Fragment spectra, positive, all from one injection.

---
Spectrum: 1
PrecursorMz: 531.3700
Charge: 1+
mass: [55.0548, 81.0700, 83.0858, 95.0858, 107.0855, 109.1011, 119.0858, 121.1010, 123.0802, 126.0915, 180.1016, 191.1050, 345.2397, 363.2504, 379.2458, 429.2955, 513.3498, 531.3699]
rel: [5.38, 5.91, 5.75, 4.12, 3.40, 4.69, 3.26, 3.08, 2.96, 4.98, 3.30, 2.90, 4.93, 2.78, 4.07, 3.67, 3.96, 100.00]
ion: ["C4H7+", "C6H9+", "C6H11+", "C7H11+", "C8H11+", "C8H13+", "C9H11+", null, "C8H11O+", null, null, null, null, null, "C22H35O5+", null, null, "C32H51O6+ (precursor)"]
Result: Ion formula probably C32H51O6+. A better scan would help confirm this. (p = 0.71). It comes off at 4.2 min.

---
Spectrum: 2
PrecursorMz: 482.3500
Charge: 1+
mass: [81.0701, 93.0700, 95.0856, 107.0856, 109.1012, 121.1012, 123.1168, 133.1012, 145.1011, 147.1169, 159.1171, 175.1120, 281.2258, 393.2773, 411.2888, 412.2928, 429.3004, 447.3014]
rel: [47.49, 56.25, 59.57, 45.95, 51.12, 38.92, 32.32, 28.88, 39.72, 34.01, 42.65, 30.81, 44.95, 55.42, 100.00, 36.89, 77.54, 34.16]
ion: ["C6H9+", "C7H9+", "C7H11+", "C8H11+", "C8H13+", null, "C9H15+", "C10H13+", "C11H13+", "C11H15+", "C12H15+", "C12H15O+", null, "C27H37O2+ loss of H11NO4", "C27H39O3+ loss of H9NO3", null, "C27H41O4+ loss of 2 H2O + NH3", null]
Result: C27H48NO6+; most likely C27H44O6 as [M+NH4]+. No structure assigned. Class: Steroids and steroid derivatives. A better scan would help confirm this. (p = 0.84). It comes off at 4.3 min.
Possible structures for C27H44O6 [M+NH4]+ (probability): 0.19 CC(CC=CC(CO)C(=O)O)C1CCC2C3C(O)CC4CC(O)CCC4(C)C3CC(O)C12C; 0.03 CC(=CCCC(C)C1CCC2C3C(O)CC4CC(O)CC(O)C4(C)C3CC(O)C12C)C(=O)O; 0.78 other

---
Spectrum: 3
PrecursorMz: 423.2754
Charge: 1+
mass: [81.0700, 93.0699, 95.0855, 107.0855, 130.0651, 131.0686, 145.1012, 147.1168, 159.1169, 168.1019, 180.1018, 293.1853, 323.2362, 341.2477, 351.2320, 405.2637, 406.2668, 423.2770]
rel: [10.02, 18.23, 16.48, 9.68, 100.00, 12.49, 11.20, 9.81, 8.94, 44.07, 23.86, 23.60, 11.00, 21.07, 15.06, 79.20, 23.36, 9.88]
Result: Ion formula probably C24H39O6+. Another ion of the same compound would help confirm this. Much of the strong signal is not assigned to this ion. It comes off at 4.2 min.

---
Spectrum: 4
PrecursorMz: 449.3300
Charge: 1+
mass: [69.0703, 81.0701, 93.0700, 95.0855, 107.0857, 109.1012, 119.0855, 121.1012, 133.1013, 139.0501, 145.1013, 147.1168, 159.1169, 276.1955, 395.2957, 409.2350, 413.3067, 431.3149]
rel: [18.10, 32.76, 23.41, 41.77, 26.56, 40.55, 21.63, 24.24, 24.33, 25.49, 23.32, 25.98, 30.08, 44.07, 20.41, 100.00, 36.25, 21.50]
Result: By mass alone: 159.1169 C12H15+, 147.1168 C11H15+, 145.1013 C11H13+, 133.1013 C10H13+, 119.0855 C9H11+, 109.1012 C8H13+, 107.0857 C8H11+, 95.0855 C7H11+, 93.0700 C7H9+, 81.0701 C6H9+, 69.0703 C5H9+. It comes off at 4.2 min.

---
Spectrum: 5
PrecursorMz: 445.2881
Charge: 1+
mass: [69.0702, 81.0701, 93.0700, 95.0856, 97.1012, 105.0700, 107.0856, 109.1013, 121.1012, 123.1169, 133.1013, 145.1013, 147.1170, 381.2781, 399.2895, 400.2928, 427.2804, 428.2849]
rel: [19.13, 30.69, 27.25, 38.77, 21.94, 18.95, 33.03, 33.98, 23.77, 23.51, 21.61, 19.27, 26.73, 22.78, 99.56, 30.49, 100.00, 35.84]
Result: By mass alone: 147.1170 C11H15+, 145.1013 C11H13+, 133.1013 C10H13+, 123.1169 C9H15+, 109.1013 C8H13+, 107.0856 C8H11+, 105.0700 C8H9+, 97.1012 C7H13+, 95.0856 C7H11+, 93.0700 C7H9+, 81.0701 C6H9+, 69.0702 C5H9+. It comes off at 4.3 min.

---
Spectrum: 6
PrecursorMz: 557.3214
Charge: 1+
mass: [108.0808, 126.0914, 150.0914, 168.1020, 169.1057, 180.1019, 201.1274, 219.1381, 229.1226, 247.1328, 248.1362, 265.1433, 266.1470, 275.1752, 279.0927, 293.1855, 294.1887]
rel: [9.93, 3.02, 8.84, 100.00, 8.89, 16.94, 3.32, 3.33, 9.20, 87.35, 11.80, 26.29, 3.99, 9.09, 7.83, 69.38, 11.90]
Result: Tentative formulas, best first: C31H45N2O7+ (score 0.09, explains 91%). By mass alone: 108.0808 C7H10N+. It comes off at 4.1 min.

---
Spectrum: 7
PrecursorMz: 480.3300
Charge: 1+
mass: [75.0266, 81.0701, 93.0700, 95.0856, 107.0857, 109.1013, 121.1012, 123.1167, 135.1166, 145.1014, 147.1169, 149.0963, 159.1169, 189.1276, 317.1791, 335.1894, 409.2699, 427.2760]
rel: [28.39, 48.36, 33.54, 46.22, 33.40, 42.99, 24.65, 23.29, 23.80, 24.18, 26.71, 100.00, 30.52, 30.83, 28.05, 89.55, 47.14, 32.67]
ion: [null, "C6H9+", "C7H9+", "C7H11+", "C8H11+", "C8H13+", null, "C9H15+", "C10H15+", "C11H13+", "C11H15+", "C10H13O+", "C12H15+", "C13H17O+", null, null, null, null]
Result: C27H46NO6+; most likely C27H42O6 as [M+NH4]+. No structure assigned. A better scan would help confirm this. (p = 0.82). It comes off at 4.3 min.

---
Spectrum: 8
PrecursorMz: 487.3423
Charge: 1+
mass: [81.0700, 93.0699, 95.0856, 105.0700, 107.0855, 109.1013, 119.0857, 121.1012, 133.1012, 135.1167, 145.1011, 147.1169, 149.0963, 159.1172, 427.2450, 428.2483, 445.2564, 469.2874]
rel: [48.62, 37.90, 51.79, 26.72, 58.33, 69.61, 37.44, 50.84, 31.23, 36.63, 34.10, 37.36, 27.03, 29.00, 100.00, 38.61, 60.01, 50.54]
ion: ["C6H9+", "C7H9+", "C7H11+", "C8H9+", "C8H11+", "C8H13+", "C9H11+", null, "C10H13+", "C10H15+", "C11H13+", "C11H15+", "C10H13O+", "C12H15+", null, null, null, null]
Result: Composition C30H47O5+; not identified further. (p = 0.93). It comes off at 4.2 min.

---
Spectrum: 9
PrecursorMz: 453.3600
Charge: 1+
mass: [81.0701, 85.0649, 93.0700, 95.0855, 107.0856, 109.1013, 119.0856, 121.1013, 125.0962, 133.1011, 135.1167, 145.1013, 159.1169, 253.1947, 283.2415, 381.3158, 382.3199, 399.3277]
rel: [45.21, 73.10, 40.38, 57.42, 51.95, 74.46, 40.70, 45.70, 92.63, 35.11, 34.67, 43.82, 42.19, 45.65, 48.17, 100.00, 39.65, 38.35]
ion: ["C6H9+", "C5H9O+", "C7H9+", "C7H11+", "C8H11+", "C8H13+", "C9H11+", null, "C8H13O+", "C10H13+", "C10H15+", "C11H13+", "C12H15+", null, null, "C27H41O+ loss of H8O4", null, "C27H43O2+ loss of 3 H2O"]
Result: [M+H]+ of C27H48O5; a weak lead is 5beta-Bufol, CC(CCCC(C)(O)CO)C1CCC2C3C(O)CC4CC(O)CCC4(C)C3CC(O)C12C or something close to it. Class: Steroids and steroid derivatives. (p = 0.56). It comes off at 4.2 min.

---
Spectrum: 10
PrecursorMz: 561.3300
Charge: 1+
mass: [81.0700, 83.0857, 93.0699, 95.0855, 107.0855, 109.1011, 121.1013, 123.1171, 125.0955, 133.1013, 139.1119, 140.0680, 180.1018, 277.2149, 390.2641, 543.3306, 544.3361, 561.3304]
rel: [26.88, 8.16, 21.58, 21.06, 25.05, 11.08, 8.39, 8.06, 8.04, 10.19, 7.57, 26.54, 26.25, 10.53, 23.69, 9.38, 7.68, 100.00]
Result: By mass alone: 133.1013 C10H13+, 123.1171 C9H15+, 109.1011 C8H13+, 107.0855 C8H11+, 95.0855 C7H11+, 93.0699 C7H9+, 83.0857 C6H11+, 81.0700 C6H9+. It comes off at 4.1 min.

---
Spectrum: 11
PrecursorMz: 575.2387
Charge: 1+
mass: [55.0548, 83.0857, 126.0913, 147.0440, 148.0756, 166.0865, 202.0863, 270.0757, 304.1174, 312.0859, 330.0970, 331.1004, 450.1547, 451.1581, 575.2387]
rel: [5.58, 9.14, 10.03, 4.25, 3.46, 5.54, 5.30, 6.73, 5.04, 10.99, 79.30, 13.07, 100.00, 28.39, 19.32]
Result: By mass alone: 83.0857 C6H11+, 55.0548 C4H7+. It comes off at 4.3 min.

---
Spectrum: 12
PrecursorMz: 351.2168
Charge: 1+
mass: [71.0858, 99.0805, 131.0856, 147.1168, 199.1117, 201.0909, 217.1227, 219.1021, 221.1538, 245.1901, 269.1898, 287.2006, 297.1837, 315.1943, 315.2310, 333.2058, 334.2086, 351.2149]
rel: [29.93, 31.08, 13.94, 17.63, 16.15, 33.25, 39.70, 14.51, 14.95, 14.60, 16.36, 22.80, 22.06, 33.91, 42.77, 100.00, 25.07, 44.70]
ion: ["C5H11+", "C6H11O+", "C10H11+", "C11H15+", null, null, "C14H17O2+", "C13H15O3+", "C14H21O2+", "C17H25O+", "C19H25O+ loss of CH6O4", "C19H27O2+ loss of CH2O2 + H2O", "C20H25O2+ loss of 3 H2O", "C20H27O3+ loss of 2 H2O", null, "C20H29O4+ loss of H2O", null, "C20H31O5+ (precursor)"]
Result: Tentatively 15-dehydro-prostaglandin I2, CCCCCC(=O)C=CC1C(O)CC2OC(=CCCCC(=O)O)CC21 (C20H30O5, [M+H]+). (p = 0.62). It comes off at 4.2 min.
Possible structures for C20H30O5 [M+H]+ (probability): 0.62 15-dehydro-prostaglandin I2, CCCCCC(=O)C=CC1C(O)CC2OC(=CCCCC(=O)O)CC21; 0.06 1-(5-oxooxolan-2-yl)hexadec-8-ene-4,7,11-trione, CCCCCC(=O)CC=CC(=O)CCC(=O)CCCC1CCC(=O)O1; 0.06 CC1C2=CC(=O)OC2(O)CC2C1C(O)CC1C(C)(CO)CCCC21C; 0.26 other

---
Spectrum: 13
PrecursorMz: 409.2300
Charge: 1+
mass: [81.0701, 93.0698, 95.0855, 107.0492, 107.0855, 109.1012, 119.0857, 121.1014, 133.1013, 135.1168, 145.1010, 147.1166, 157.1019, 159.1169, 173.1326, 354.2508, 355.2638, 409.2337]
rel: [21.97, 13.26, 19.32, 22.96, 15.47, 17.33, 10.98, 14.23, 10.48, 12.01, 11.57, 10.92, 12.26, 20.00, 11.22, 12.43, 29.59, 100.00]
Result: By mass alone: 173.1326 C13H17+, 159.1169 C12H15+, 157.1019 C12H13+, 147.1166 C11H15+, 145.1010 C11H13+, 135.1168 C10H15+, 133.1013 C10H13+, 119.0857 C9H11+, 109.1012 C8H13+, 107.0855 C8H11+, 95.0855 C7H11+, 93.0698 C7H9+, 81.0701 C6H9+. It comes off at 4.2 min.

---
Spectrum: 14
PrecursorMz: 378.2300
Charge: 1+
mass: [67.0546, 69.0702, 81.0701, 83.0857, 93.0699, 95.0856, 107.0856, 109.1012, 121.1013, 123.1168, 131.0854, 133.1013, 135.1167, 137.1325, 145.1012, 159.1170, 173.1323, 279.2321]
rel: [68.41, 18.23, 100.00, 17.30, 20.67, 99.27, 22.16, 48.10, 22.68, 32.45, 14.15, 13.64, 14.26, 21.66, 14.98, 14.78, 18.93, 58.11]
ion: ["C5H7+", "C5H9+", "C6H9+", "C6H11+", "C7H9+", "C7H11+", "C8H11+", "C8H13+", null, "C9H15+", "C10H11+", "C10H13+", "C10H15+", "C10H17+", "C11H13+", "C12H15+", "C13H17+", "C18H31O2+ loss of H5NO3S"]
Result: C18H36NO5S+; most likely C18H32O5S as [M+NH4]+. No structure assigned. (p = 0.79). It comes off at 4.1 min.

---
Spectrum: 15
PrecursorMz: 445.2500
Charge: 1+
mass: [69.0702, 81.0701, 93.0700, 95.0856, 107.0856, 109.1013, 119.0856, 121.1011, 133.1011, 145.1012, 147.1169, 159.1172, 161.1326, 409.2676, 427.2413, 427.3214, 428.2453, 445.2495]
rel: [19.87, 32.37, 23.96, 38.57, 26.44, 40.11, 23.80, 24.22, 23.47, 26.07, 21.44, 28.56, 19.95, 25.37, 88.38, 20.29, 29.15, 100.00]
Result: Tentative formulas, best first: C26H38O4P+ (score 0.26, explains 91%); C33H33O+ (score 0.19, explains 86%). Neutral losses: H2O to 427.2413. By mass alone: 161.1326 C12H17+, 159.1172 C12H15+, 147.1169 C11H15+, 145.1012 C11H13+, 133.1011 C10H13+, 119.0856 C9H11+, 109.1013 C8H13+, 107.0856 C8H11+, 95.0856 C7H11+, 93.0700 C7H9+, 81.0701 C6H9+, 69.0702 C5H9+. It comes off at 4.2 min.

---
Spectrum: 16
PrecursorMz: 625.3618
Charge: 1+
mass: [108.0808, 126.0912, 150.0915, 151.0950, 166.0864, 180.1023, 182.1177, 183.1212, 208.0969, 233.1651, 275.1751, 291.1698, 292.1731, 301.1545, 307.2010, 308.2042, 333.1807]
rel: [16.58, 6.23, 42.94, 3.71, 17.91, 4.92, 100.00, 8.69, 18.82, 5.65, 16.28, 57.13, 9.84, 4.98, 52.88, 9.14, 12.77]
ion: ["C7H10N+", "C7H12NO+", "C9H12NO+", null, "C9H12NO2+", "C10H14NO2+", "C10H16NO2+", null, "C11H14NO3+", "C14H21N2O+", "C16H23N2O2+", "C16H23N2O3+", null, "C17H21N2O3+", "C17H27N2O3+", null, "C18H25N2O4+"]
Result: Ion formula probably C34H49N4O7+. (p = 0.69). It comes off at 4.2 min.

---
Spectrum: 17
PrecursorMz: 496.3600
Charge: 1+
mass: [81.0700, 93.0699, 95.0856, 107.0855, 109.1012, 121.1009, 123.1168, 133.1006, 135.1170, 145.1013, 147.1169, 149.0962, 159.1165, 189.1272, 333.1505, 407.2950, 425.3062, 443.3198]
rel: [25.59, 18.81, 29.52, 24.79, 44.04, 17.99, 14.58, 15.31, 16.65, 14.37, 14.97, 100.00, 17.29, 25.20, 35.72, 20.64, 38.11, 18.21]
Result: Tentative formulas, best first: C28H50NO6+ (score 0.17, explains 90%). By mass alone: 159.1165 C12H15+, 147.1169 C11H15+, 145.1013 C11H13+, 135.1170 C10H15+, 133.1006 C10H13+, 123.1168 C9H15+, 109.1012 C8H13+, 107.0855 C8H11+, 95.0856 C7H11+, 93.0699 C7H9+, 81.0700 C6H9+. It comes off at 4.1 min.

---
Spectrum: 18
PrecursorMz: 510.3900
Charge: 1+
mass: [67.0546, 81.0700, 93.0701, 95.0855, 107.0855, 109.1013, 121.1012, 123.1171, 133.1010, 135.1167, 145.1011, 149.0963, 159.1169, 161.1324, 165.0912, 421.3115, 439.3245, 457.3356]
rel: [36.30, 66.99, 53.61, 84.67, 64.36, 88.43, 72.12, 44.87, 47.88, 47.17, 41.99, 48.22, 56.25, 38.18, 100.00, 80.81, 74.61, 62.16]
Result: Tentative formulas, best first: C28H52N3O5+ (score 0.22, explains 89%); C26H57NO6P+ (score 0.18, explains 89%). By mass alone: 161.1324 C12H17+, 159.1169 C12H15+, 145.1011 C11H13+, 135.1167 C10H15+, 133.1010 C10H13+, 123.1171 C9H15+, 109.1013 C8H13+, 107.0855 C8H11+, 95.0855 C7H11+, 93.0701 C7H9+, 81.0700 C6H9+, 67.0546 C5H7+. It comes off at 4.3 min.

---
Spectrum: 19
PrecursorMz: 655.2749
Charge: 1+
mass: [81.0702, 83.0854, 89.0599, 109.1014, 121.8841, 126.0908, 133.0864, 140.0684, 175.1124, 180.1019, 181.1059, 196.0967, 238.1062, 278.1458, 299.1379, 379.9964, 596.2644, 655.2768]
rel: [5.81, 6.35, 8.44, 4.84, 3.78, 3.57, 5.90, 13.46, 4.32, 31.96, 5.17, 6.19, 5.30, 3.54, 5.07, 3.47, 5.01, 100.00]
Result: By mass alone: 133.0864 C6H13O3+, 109.1014 C8H13+, 89.0599 C4H9O2+, 83.0854 C6H11+, 81.0702 C6H9+. Often a marker: 133.0864 (polyethylene glycol unit), 89.0599 (polyethylene glycol unit); isomers are possible. It comes off at 4.2 min.

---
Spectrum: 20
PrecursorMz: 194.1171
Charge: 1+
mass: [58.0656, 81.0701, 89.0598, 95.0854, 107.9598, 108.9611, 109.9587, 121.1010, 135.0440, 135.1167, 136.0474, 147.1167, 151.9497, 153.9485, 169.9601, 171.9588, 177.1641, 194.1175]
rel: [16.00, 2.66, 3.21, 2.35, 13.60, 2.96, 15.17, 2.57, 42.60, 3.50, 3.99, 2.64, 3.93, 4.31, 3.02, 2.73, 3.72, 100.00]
ion: ["C3H8N+", "C6H9+", null, "C7H11+ loss of C4H5NO2", null, null, null, null, "C8H7O2+ loss of C3H9N", "C10H15+ loss of CHNO2", null, null, null, null, null, null, null, "C11H16NO2+ (precursor)"]
Result: C11H16NO2+; most likely C11H15NO2 as [M+H]+. No structure assigned. (p = 0.89). It comes off at 4.3 min.

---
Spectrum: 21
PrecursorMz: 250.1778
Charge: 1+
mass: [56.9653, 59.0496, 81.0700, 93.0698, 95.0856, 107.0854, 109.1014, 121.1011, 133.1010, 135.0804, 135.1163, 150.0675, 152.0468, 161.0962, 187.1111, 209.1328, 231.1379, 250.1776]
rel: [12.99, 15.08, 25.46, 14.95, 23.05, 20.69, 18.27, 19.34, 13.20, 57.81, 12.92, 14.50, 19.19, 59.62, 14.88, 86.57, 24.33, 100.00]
ion: [null, "C3H7O+", "C6H9+", "C7H9+", "C7H11+", "C8H11+", "C8H13+", null, "C10H13+", "C9H11O+", "C10H15+", null, null, null, null, null, null, "C13H25NNaO2+ (precursor)"]
Result: Composition C13H25NNaO2+; not identified further. Class: Fatty Acyls. Another ion of the same compound would help confirm this. (p = 0.98). It comes off at 4.2 min.

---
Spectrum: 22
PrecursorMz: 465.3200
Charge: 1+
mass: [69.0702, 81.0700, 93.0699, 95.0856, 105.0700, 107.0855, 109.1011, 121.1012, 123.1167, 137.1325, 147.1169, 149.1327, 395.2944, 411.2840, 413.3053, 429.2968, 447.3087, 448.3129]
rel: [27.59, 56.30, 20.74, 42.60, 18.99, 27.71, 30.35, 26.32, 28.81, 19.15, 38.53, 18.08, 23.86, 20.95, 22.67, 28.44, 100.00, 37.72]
ion: ["C5H9+", "C6H9+", "C7H9+", "C7H11+", "C8H9+", "C8H11+", "C8H13+", null, "C9H15+", "C10H17+", "C11H15+", "C11H17+", null, null, null, null, "C27H43O5+ loss of H2O", null]
Result: Ion formula probably C27H45O6+. A better scan would help confirm this. (p = 0.75). It comes off at 4.1 min.

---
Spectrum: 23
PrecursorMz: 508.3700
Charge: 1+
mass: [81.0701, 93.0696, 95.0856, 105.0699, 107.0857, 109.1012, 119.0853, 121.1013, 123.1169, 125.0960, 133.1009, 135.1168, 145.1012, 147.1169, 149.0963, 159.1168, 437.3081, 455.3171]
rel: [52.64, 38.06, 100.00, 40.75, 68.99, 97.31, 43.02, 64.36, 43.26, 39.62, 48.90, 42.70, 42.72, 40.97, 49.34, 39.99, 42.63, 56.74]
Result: By mass alone: 159.1168 C12H15+, 147.1169 C11H15+, 145.1012 C11H13+, 135.1168 C10H15+, 133.1009 C10H13+, 123.1169 C9H15+, 119.0853 C9H11+, 109.1012 C8H13+, 107.0857 C8H11+, 105.0699 C8H9+, 95.0856 C7H11+, 93.0696 C7H9+, 81.0701 C6H9+. It comes off at 4.2 min.

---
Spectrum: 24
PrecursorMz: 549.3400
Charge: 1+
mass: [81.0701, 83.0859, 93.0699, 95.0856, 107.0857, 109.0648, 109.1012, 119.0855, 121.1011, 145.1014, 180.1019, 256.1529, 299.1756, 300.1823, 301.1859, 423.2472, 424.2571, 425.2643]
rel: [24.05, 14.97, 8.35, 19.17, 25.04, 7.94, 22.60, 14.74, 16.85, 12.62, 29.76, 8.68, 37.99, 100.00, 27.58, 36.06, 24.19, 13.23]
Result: Ion formula probably C31H49O8+. A better scan would help confirm this. It comes off at 4.2 min.

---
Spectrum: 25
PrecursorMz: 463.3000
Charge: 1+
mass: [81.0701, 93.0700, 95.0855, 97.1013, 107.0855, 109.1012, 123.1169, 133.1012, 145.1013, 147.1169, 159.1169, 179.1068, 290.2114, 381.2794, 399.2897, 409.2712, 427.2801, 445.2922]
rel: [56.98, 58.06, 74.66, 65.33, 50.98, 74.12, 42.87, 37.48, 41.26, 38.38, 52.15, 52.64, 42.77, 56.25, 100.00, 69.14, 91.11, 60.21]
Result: Neutral losses: 2 H2O to 427.2801. By mass alone: 159.1169 C12H15+, 147.1169 C11H15+, 145.1013 C11H13+, 133.1012 C10H13+, 123.1169 C9H15+, 109.1012 C8H13+, 107.0855 C8H11+, 97.1013 C7H13+, 95.0855 C7H11+, 93.0700 C7H9+, 81.0701 C6H9+. It comes off at 4.3 min.

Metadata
Species: Rattus norvegicus
Instrument: Q Exactive
Material: feces
Project: ONR RatStudy
Tags: Sleep Deprivation
